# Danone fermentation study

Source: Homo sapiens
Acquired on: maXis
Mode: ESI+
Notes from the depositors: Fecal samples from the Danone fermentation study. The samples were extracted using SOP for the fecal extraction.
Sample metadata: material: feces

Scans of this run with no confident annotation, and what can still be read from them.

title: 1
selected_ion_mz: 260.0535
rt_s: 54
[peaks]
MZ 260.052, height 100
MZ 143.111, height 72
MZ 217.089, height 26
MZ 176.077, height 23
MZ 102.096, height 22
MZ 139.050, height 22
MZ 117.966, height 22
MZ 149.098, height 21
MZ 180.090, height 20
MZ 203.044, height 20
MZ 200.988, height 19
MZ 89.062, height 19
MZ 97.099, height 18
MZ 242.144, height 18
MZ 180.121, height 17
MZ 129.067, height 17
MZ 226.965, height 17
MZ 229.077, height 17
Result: Low-mass fragments fit 139.050 C6H7N2O2+.

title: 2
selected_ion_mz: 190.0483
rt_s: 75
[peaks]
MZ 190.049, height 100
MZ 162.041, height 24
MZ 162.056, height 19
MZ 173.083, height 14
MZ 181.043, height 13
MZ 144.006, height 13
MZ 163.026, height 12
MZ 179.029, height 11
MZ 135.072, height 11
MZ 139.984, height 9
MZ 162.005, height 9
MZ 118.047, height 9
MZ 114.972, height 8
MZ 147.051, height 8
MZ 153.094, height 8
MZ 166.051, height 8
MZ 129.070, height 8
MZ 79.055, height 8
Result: Mass differences fit C2H6O to 144.006. Low-mass fragments fit 162.041 C6H4N5O+.

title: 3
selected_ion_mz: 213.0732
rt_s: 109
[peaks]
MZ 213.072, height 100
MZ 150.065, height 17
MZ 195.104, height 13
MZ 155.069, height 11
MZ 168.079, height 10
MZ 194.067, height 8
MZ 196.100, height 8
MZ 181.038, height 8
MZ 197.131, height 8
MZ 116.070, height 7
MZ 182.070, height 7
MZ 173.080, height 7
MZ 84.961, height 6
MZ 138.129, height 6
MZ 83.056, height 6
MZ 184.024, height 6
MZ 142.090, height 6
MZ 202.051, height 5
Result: Ion formula probably C8H14NaO5+. The call may need more than this one scan.

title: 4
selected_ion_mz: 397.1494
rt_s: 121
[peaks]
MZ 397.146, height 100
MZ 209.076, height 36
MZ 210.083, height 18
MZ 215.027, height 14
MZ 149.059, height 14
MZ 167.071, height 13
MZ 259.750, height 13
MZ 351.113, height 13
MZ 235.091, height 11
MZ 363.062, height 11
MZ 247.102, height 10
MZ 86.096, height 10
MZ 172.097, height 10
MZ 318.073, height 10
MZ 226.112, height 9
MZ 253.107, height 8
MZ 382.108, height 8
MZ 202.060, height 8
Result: Low-mass fragments fit 86.096 C5H12N+.

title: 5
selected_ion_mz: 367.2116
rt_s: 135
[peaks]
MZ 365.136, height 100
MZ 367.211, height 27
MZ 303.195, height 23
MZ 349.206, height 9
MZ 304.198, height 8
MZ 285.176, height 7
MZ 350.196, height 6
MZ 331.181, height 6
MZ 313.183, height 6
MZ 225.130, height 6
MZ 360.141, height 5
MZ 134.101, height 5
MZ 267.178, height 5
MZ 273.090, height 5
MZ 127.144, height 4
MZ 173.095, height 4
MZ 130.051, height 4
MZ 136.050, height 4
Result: Ion formula probably C20H31O6+. Some main peaks are unassigned, so the spectrum may be mixed.

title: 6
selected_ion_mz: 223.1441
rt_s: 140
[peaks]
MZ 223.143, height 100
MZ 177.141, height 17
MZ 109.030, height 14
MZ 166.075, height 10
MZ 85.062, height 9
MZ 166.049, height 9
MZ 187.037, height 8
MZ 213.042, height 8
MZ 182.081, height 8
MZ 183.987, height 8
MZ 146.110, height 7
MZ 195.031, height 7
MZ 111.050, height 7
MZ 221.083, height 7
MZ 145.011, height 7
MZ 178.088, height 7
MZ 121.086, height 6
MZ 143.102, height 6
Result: Ion formula probably C12H19N2O2+.

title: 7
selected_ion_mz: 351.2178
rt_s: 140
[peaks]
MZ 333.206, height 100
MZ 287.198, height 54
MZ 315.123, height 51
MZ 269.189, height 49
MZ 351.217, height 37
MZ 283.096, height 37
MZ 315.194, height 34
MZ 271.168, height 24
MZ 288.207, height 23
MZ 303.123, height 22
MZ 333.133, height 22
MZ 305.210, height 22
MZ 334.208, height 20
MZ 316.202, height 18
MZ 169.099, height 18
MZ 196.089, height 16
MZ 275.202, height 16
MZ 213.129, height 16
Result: Mass differences fit H2O to 333.206.

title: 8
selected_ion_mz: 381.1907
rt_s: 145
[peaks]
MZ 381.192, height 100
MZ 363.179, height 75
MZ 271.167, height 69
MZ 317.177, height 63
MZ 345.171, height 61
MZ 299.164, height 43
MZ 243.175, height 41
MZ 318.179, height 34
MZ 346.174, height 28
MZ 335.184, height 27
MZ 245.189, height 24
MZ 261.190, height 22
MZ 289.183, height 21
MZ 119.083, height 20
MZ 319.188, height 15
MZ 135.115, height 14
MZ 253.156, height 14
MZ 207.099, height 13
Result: Composition C20H29O7+; not identified further.

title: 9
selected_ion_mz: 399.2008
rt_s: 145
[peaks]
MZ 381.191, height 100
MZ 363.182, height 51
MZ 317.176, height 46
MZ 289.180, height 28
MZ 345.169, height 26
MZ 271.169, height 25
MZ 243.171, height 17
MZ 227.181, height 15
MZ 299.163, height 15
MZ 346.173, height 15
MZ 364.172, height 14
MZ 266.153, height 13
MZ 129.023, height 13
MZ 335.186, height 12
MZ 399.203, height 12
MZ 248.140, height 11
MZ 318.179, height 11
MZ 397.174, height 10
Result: Ion formula probably C20H31O8+. (p = 0.83).
Fragment ions: 248.140: C15H20O3+•; 271.169: C18H23O2+ loss of C2H8O6; 289.180: C18H25O3+ loss of C2H6O5; 299.163: C19H23O3+ loss of CH8O5; 335.186: C19H27O5+ loss of CH2O2 + H2O; 345.169: C20H25O5+ loss of 3 H2O; 381.191: C20H29O7+ loss of H2O; 399.203: C20H31O8+ (precursor)

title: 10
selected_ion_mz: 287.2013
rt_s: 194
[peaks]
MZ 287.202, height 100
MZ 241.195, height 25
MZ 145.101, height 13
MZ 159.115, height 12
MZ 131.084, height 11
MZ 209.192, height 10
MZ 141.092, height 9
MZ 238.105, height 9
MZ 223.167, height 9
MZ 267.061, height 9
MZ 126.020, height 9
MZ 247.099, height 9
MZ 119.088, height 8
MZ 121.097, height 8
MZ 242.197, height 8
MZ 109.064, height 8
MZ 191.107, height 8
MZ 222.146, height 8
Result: Mass differences fit CH2O2 to 241.195. Low-mass fragments fit 145.101 C11H13+.

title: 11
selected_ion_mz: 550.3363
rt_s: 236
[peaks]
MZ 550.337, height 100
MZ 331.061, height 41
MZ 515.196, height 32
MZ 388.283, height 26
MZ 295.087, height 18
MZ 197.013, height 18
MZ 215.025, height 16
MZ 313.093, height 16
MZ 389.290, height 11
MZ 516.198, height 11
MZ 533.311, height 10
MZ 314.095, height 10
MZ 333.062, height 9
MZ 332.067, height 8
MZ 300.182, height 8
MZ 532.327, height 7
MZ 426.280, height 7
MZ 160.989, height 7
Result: Ion formula probably C30H48NO8+. This scan alone may not settle the call.

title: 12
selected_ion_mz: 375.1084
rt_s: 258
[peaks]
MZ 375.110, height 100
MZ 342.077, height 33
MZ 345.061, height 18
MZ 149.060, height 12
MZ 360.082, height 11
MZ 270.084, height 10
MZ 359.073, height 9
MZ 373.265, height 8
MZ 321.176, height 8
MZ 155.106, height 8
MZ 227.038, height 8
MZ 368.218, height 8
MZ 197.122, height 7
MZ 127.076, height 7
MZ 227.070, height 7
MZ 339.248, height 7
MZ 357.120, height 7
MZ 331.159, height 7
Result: No annotation.

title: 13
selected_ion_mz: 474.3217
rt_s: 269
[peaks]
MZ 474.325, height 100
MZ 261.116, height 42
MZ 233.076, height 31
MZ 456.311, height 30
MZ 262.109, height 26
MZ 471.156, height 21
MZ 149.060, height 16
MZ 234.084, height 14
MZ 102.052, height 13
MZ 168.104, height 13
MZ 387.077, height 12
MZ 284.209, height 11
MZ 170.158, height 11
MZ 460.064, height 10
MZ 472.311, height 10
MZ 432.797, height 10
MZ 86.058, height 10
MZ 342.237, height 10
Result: Mass differences fit H2O to 456.311.

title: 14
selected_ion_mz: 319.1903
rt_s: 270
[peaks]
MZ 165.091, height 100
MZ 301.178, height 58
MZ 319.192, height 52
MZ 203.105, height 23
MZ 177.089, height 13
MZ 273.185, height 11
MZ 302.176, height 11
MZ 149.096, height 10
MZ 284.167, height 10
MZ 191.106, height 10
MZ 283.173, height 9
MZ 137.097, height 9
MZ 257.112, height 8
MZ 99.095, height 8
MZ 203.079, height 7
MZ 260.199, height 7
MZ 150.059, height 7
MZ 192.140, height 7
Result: C19H27O4+; most likely C19H26O4 as [M+H]+. No structure assigned. (p = 0.78).
Fragment ions: 137.097: C9H13O+ loss of C10H14O3; 149.096: C10H13O+ loss of C9H14O3; 165.091: C10H13O2+ loss of C9H14O2; 191.106: C12H15O2+ loss of C7H12O2; 273.185: C18H25O2+ loss of CH2O2; 319.192: C19H27O4+ (precursor)

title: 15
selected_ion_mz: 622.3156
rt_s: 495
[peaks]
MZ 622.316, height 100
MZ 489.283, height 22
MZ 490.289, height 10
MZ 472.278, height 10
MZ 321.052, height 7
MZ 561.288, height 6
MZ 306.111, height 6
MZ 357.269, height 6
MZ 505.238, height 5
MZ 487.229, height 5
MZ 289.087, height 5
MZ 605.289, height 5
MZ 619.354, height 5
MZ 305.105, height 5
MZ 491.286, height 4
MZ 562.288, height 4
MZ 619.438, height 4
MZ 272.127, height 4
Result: Formula candidates: C31H48N3O8S+, score 0.33. Mass differences fit NH3 to 605.289.

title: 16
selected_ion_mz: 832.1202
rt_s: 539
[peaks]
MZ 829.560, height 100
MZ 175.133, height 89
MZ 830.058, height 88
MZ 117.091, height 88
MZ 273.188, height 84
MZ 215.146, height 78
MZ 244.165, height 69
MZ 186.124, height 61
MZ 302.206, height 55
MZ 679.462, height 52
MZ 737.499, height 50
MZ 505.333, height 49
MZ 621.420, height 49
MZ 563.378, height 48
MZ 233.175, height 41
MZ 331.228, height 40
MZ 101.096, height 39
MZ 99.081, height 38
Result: Low-mass fragments fit 117.091 C6H13O2+, 101.096 C6H13O+, 99.081 C6H11O+.

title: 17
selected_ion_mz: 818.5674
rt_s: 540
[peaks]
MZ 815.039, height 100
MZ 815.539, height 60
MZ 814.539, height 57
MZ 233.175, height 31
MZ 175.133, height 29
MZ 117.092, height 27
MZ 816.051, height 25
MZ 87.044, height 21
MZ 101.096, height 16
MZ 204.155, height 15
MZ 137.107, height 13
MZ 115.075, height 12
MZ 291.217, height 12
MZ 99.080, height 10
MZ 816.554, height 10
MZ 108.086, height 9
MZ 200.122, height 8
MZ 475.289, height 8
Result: Low-mass fragments fit 137.107 C8H13N2+, 115.075 C6H11O2+, 101.096 C6H13O+, 99.080 C6H11O+, 87.044 C4H7O2+.

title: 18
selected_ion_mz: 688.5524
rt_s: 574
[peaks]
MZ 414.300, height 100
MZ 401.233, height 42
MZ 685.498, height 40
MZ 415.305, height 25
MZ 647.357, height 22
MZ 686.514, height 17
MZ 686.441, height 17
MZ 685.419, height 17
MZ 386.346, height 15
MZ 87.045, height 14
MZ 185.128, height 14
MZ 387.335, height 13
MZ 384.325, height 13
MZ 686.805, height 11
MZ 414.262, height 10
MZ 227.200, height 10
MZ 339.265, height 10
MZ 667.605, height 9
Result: Ion formula probably C42H74NO6+. Some main peaks are unassigned, so the spectrum may be mixed.

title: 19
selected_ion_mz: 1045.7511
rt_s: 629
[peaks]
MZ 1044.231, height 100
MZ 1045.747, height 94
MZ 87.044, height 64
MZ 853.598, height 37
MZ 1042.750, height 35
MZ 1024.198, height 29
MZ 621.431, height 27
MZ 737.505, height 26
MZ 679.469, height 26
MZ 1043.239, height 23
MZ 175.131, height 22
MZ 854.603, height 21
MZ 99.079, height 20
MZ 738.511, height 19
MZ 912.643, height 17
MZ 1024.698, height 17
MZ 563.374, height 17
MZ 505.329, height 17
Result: Low-mass fragments fit 87.044 C4H7O2+.

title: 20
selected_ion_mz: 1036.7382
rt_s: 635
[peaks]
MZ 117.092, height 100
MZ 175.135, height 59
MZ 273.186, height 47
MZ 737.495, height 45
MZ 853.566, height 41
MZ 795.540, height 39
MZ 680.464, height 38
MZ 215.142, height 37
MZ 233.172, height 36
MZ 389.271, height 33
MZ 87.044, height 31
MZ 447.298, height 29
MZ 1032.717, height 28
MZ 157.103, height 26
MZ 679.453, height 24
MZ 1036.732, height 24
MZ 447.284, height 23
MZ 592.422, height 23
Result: Low-mass fragments fit 87.044 C4H7O2+.

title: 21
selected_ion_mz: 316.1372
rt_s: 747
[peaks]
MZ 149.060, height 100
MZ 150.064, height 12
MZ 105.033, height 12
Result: Formula candidates: C12H23NNaO7+, score 0.09.
